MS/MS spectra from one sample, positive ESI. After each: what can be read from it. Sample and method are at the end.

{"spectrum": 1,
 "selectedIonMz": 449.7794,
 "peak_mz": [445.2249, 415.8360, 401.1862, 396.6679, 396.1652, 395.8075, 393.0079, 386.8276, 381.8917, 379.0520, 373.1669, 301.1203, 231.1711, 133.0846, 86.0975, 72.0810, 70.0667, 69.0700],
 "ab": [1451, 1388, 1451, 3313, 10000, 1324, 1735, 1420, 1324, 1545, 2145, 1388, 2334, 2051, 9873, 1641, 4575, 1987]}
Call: By mass alone: 86.0975 C5H12N+, 72.0810 C4H10N+, 69.0700 C5H9+. RT 4.9 min.

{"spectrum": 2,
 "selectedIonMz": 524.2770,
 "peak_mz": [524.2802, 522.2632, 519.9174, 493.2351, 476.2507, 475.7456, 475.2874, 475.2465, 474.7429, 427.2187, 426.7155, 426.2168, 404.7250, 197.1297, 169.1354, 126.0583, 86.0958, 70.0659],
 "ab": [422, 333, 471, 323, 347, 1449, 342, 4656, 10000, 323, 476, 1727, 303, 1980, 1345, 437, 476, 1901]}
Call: By mass alone: 169.1354 C9H17N2O+, 70.0659 C4H8N+. RT 4.9 min.

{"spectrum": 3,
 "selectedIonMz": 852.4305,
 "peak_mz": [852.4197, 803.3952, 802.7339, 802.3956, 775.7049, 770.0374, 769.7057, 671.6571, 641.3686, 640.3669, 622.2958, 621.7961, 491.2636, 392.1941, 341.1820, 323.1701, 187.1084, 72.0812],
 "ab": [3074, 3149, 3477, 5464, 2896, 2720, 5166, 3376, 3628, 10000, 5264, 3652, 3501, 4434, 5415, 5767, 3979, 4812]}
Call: By mass alone: 72.0812 C4H10N+. RT 4.9 min.

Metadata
Source: Fusarium domesticum
Instrument: impact
Sample metadata: strain: 554A; medium: cheese curd agar; treatment: monoculture (no partner)
Dataset: Fungi IKproject pooledbiologicalreplicates MS2
Tags: fungi
